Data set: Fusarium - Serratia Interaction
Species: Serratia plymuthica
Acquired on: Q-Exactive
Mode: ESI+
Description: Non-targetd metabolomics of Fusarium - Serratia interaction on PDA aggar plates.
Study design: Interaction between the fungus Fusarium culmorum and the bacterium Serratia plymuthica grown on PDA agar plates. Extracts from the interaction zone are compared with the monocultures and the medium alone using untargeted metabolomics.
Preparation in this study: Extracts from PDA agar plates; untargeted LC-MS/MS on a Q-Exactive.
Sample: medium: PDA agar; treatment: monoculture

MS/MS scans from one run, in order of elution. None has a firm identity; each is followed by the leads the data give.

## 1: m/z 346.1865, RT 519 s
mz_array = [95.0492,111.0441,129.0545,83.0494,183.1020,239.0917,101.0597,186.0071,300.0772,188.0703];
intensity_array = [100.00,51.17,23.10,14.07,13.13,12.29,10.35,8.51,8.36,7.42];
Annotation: Likely formula C16H24O7 ([M+NH4]+, ion C16H28NO7+).
Peaks:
m/z 188.0703 C11H10NO2+
m/z 183.1020 C10H15O3+
m/z 129.0545 C6H9O3+
m/z 111.0441 C6H7O2+
m/z 101.0597 C5H9O2+
m/z 95.0492 C6H7O+
m/z 83.0494 C5H7O+

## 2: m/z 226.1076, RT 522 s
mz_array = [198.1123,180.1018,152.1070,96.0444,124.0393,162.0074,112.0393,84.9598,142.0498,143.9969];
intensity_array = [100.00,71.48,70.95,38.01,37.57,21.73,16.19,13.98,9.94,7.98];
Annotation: Likely formula C11H15NO4 ([M+H]+, ion C11H16NO4+). Likely class: Carboxylic acids and derivatives.
Chance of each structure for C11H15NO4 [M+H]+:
CC(C)CC(C(=O)O)N(C=O)c1ccco1 (in silico) (0.15)
something else (0.85)
Peaks:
m/z 198.1123 C10H16NO3+ (loss of CO)
m/z 180.1018 C10H14NO2+ (loss of CH2O2)
m/z 152.1070 C9H14NO+ (loss of C2H2O3)
m/z 142.0498 C6H8NO3+ (loss of C5H8O)
m/z 124.0393 C6H6NO2+
m/z 112.0393 C5H6NO2+
m/z 96.0444 C5H6NO+

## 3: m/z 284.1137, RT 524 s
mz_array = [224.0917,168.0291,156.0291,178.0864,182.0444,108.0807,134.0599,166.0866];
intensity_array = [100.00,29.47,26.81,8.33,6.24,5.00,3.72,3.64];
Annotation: Likely formula C13H17NO6 ([M+H]+, ion C13H18NO6+).
Chance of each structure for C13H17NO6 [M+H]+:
COC(=O)C(CC(C)C)NC(=O)c1cc(=O)c(O)co1 (in silico) (0.12)
something else (0.88)
Peaks:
m/z 224.0917 C11H14NO4+ (loss of C2H4O2)
m/z 182.0444 C8H8NO4+
m/z 178.0864 C10H12NO2+
m/z 168.0291 C7H6NO4+
m/z 156.0291 C6H6NO4+
m/z 108.0807 C7H10N+

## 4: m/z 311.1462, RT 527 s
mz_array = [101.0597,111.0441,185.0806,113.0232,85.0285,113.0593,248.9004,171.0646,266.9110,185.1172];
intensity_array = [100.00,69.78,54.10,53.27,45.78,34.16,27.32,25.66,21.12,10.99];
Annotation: Fragments with one fitting formula: 113.0232 C5H5O3+, 111.0441 C6H7O2+, 101.0597 C5H9O2+, 85.0285 C4H5O2+.

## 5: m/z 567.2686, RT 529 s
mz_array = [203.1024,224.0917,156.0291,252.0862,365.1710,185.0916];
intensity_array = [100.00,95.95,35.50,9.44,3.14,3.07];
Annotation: Ranked ion formulas (unconfirmed): C29H40N2NaO8+, score 0.12.

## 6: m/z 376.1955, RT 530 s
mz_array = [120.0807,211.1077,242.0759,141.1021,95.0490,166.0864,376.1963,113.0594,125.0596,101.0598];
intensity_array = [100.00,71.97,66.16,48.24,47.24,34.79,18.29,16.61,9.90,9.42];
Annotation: Fragments with one fitting formula: 120.0807 C8H10N+, 101.0598 C5H9O2+.

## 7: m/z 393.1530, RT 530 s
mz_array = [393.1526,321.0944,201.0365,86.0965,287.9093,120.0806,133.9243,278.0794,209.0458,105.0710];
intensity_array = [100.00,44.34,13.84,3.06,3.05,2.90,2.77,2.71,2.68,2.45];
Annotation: Fragments with one fitting formula: 120.0806 C8H10N+, 86.0965 C5H12N+.

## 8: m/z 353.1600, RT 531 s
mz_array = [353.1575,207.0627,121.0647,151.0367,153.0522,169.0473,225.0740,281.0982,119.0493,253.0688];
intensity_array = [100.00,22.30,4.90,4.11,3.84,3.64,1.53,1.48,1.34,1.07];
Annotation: Tentative composition C16H26NaO7+.
Peaks:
m/z 353.1575 precursor
m/z 281.0982 C12H18NaO6+ (loss of C4H8O)
m/z 253.0688 C10H14NaO6+
m/z 225.0740 C9H14NaO5+
m/z 207.0627 C9H12NaO4+
m/z 169.0473 C6H10NaO4+
m/z 153.0522 C6H10NaO3+
m/z 151.0367 C6H8NaO3+
m/z 121.0647 C8H9O+
m/z 119.0493 C8H7O+

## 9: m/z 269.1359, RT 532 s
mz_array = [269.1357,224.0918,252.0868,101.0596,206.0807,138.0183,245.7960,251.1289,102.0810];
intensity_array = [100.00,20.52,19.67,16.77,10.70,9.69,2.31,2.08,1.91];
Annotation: Composition C12H22NaO5+; not identified further. Another ion of the same compound would help confirm this.

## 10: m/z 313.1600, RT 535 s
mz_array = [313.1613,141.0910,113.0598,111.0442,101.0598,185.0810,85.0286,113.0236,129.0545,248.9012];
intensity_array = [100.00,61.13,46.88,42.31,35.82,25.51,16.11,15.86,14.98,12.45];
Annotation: Fragments with one fitting formula: 141.0910 C8H13O2+, 113.0598 C6H9O2+, 113.0236 C5H5O3+, 111.0442 C6H7O2+, 101.0598 C5H9O2+, 85.0286 C4H5O2+.

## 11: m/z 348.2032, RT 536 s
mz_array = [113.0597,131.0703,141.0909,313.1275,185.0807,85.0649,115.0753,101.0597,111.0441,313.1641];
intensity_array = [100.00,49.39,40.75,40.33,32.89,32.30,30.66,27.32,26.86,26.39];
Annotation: Fragments with one fitting formula: 131.0703 C6H11O3+, 115.0753 C6H11O2+, 111.0441 C6H7O2+, 101.0597 C5H9O2+, 85.0649 C5H9O+. Ranked ion formulas (unconfirmed): C16H30NO7+, score 0.16.

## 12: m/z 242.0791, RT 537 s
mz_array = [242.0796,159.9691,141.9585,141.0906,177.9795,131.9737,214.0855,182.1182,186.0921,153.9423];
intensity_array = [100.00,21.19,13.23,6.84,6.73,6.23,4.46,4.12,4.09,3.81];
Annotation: Composition C12H13NNaO3+; not identified further. Another ion of the same compound would help confirm this.

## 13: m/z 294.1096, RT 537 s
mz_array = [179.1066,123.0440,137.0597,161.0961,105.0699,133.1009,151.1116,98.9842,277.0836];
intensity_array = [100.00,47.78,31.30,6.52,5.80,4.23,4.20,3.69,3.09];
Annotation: Ranked ion formulas (unconfirmed): C11H21NO6P+, score 0.67; C13H16N3O5+, score 0.10. The first would be C11H20NO6P as [M+H]+. If C11H21NO6P+: fragments: 161.0961 C11H13O+, 151.1116 C10H15O+, 137.0597 C8H9O2+, 133.1009 C10H13+, 123.0440 C7H7O2+, 105.0699 C8H9+.

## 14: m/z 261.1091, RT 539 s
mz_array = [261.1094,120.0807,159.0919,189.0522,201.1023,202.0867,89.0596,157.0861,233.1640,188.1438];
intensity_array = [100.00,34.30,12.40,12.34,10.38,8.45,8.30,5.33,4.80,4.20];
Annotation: Fragments with one fitting formula: 157.0861 C8H13O3+, 120.0807 C8H10N+, 89.0596 C4H9O2+.

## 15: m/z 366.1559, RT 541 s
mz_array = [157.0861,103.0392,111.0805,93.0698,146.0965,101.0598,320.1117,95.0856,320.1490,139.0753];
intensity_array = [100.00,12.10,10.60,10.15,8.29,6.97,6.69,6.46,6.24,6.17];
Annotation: Ranked ion formulas (unconfirmed): C18H24NO7+, score 0.65. The first would be C18H23NO7 as [M+H]+. If C18H24NO7+: main product ions: 320.1490 C17H22NO5+, 320.1117 C16H18NO6+, 157.0861 C8H13O3+, 146.0965 C10H12N+, 139.0753 C8H11O2+, 111.0805 C7H11O+, 103.0392 C4H7O3+, 101.0598 C5H9O2+, 95.0856 C7H11+, 93.0698 C7H9+.
